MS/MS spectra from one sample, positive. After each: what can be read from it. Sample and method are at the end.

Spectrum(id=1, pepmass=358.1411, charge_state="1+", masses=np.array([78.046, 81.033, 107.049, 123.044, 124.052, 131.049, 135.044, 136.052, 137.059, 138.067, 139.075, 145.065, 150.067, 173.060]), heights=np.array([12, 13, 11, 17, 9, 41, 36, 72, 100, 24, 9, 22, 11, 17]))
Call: Ranked ion formulas (unconfirmed): C16H25NO6P+ 0.64. Assuming C16H25NO6P+: peaks explained: 173.060 C11H9O2+, 145.065 C10H9O+, 139.075 C8H11O2+, 137.059 C8H9O2+, 135.044 C8H7O2+, 131.049 C9H7O+, 123.044 C7H7O2+, 107.049 C7H7O+, 81.033 C5H5O+. It comes off at 7.8 min.

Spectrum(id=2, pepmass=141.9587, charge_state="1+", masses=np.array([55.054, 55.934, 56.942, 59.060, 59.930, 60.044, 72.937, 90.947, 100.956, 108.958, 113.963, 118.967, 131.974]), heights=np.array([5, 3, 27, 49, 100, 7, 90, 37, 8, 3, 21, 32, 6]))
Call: Reads as inorganic or metal-containing ion. It comes off at 7.8 min.

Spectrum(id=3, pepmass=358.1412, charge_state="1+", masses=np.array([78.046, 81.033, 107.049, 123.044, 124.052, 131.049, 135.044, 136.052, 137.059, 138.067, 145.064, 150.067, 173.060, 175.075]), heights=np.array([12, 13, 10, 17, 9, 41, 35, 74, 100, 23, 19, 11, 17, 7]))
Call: Ranked ion formulas (unconfirmed): C16H25NO6P+ 0.72. Assuming C16H25NO6P+: fragment formulas: 175.075 C11H11O2+, 173.060 C11H9O2+, 145.064 C10H9O+, 137.059 C8H9O2+, 135.044 C8H7O2+, 131.049 C9H7O+, 123.044 C7H7O2+, 107.049 C7H7O+, 81.033 C5H5O+. It comes off at 7.8 min.

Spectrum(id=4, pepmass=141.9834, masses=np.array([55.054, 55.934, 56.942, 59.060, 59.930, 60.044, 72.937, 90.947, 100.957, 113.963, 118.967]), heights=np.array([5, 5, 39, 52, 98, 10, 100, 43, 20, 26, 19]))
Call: Reads as inorganic or metal-containing ion. It comes off at 7.8 min.

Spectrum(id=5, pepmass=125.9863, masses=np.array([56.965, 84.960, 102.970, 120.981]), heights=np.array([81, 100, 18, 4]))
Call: Reads as calcium adduct ion (CaC3H4NO2+). It comes off at 7.8 min.

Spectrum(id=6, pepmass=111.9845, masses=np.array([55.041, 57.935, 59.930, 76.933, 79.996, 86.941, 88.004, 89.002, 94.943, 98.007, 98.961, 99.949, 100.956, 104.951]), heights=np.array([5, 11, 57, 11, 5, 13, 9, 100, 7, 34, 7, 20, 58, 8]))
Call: Reads as inorganic or metal-containing ion. It comes off at 7.9 min.

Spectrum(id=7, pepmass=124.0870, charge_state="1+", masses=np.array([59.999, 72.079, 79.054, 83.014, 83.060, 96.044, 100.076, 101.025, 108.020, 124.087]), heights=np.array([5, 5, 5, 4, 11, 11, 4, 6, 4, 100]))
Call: Composition C6H10N3+; not identified further. It comes off at 7.8 min.

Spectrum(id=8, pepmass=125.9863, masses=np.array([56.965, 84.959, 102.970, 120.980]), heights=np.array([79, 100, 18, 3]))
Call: Reads as calcium adduct ion (CaC3H4NO2+). It comes off at 7.8 min.

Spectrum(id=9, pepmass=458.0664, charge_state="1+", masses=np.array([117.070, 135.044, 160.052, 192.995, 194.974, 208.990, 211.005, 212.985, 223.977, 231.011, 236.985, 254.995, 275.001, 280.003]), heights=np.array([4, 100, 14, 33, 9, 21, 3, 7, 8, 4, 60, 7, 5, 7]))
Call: Ranked ion formulas (unconfirmed): C20H16N3O8S+ 0.10. It comes off at 7.7 min.

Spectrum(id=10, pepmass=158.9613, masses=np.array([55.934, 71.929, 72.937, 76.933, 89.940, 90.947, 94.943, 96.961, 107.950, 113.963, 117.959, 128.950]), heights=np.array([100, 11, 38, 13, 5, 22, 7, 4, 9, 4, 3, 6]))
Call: Reads as inorganic or metal-containing ion. It comes off at 7.8 min.

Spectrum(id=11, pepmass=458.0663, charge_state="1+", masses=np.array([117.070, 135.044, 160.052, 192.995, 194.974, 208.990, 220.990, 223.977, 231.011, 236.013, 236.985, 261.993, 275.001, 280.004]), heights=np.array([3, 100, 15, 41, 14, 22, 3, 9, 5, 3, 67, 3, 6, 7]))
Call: Ranked ion formulas (unconfirmed): C20H16N3O8S+ 0.09. It comes off at 7.7 min.

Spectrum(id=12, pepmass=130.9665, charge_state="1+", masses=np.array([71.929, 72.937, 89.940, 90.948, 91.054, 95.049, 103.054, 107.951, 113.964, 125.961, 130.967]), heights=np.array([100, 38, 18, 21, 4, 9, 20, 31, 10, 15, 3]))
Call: Reads as inorganic or metal-containing ion. It comes off at 7.9 min.

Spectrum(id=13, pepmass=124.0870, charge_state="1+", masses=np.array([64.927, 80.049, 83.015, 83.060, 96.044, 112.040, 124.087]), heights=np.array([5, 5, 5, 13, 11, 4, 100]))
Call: Composition C6H10N3+; not identified further. It comes off at 7.9 min.

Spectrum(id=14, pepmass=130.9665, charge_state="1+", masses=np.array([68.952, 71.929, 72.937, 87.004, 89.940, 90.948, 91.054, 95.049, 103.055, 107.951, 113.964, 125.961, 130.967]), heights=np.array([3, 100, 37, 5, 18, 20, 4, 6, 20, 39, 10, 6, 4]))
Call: Reads as inorganic or metal-containing ion. It comes off at 7.8 min.

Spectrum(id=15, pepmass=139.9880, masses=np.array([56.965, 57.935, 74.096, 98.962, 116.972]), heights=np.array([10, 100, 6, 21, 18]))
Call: Reads as inorganic or metal-containing ion. It comes off at 7.8 min.

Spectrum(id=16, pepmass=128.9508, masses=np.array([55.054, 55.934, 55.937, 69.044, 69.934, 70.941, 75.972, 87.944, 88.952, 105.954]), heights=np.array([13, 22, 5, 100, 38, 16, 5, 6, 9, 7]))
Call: No annotation. It comes off at 7.8 min.

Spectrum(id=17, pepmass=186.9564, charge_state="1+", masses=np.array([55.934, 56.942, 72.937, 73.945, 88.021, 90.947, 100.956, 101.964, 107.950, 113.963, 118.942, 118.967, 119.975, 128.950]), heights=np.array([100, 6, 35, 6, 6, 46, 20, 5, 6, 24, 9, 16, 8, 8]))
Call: Reads as inorganic or metal-containing ion. It comes off at 7.8 min.

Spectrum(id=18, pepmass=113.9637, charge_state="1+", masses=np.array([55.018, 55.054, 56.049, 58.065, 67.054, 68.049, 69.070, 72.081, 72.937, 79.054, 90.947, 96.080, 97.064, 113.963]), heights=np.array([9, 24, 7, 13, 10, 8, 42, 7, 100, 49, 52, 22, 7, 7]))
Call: Unknown. It comes off at 7.7 min.

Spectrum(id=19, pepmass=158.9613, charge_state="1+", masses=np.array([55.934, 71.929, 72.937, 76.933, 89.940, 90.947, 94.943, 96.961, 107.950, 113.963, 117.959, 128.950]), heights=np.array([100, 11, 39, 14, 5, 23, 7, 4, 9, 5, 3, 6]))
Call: Reads as inorganic or metal-containing ion. It comes off at 7.8 min.

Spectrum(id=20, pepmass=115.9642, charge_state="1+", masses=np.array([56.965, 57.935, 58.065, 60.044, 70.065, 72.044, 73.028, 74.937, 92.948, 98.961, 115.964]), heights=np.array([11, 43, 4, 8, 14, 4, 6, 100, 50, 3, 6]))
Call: Reads as nickel adduct ion (NiC2H4NO+). It comes off at 7.8 min.

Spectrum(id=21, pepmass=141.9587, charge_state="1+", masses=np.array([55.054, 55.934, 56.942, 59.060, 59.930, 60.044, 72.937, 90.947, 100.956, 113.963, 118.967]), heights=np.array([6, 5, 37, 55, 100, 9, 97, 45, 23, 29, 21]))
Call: Reads as inorganic or metal-containing ion. It comes off at 7.7 min.

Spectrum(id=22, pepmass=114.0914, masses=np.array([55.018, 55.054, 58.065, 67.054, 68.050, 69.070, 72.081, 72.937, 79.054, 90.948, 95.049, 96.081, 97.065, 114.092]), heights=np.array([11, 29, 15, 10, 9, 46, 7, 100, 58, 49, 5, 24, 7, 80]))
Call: Ion C6H12NO+, likely [M+H]+ of C6H11NO; structure open. It comes off at 7.8 min.
Annotated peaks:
- 55.018 = C3H3O+ (loss of C3H9N)
- 55.054 = C4H7+ (loss of C2H5NO)
- 58.065 = C3H8N+ (loss of C3H4O)
- 67.054 = C5H7+ (loss of CH5NO)
- 68.050 = C4H6N+ (loss of C2H6O)
- 69.070 = C5H9+ (loss of CH3NO)
- 72.081 = C4H10N+ (loss of C2H2O)
- 79.054 = C6H7+ (loss of H2O + NH3)
- 96.081 = C6H10N+ (loss of H2O)
- 97.065 = C6H9O+ (loss of NH3)
- 114.092 = C6H12NO+ (precursor)
Candidates, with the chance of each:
- Caprolactam, OC1=NCCCCC1 as [M+H]+ (0.12)
- Aminocaproic acid, NCCCCCC(=O)O as [M+H-H2O]+ (0.04)
- Leucine, CC(C)CC(N)C(=O)O as [M+H-H2O]+ (0.04)
- 3-iminohexan-2-one, CCCC(=N)C(C)=O as [M+H]+ (0.03)
- not listed (0.77)

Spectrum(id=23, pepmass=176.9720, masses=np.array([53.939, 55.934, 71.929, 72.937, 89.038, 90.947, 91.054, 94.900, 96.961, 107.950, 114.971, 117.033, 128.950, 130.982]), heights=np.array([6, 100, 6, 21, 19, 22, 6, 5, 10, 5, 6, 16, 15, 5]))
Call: Reads as inorganic or metal-containing ion. It comes off at 7.8 min.

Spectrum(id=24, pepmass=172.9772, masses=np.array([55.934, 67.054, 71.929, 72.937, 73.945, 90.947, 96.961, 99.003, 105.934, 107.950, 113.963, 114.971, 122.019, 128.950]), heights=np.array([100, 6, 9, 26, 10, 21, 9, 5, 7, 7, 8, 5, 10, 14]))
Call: Reads as inorganic or metal-containing ion. It comes off at 7.9 min.

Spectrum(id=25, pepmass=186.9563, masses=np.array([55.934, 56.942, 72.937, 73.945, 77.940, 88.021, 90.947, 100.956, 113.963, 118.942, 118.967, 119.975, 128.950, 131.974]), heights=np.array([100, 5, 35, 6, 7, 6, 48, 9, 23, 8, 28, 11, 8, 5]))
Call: Reads as inorganic or metal-containing ion. It comes off at 7.9 min.

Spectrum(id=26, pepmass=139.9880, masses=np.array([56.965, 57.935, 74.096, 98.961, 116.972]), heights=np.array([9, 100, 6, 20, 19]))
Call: Reads as inorganic or metal-containing ion. It comes off at 7.8 min.

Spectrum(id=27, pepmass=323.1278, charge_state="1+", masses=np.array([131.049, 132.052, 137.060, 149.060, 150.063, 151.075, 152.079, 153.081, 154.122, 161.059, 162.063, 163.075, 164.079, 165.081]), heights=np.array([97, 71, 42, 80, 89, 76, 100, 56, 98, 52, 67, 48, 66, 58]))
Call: Composition C20H19O4+; not identified further. This scan alone may not settle the call. Some main peaks are unassigned, so the spectrum may be mixed. It comes off at 7.8 min.

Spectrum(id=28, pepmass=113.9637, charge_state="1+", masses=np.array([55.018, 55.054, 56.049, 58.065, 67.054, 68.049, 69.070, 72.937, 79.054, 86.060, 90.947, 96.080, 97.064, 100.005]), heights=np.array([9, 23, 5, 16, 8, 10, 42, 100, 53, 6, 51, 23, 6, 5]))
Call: No annotation. It comes off at 7.8 min.

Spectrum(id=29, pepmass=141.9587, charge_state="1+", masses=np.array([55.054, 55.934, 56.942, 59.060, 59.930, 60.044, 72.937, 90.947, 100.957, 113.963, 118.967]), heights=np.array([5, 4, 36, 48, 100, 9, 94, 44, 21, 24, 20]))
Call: Reads as inorganic or metal-containing ion. It comes off at 7.8 min.

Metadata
Source: Piper nigrum
Method: Orbitrap ID-X, LC-MS/MS
Project: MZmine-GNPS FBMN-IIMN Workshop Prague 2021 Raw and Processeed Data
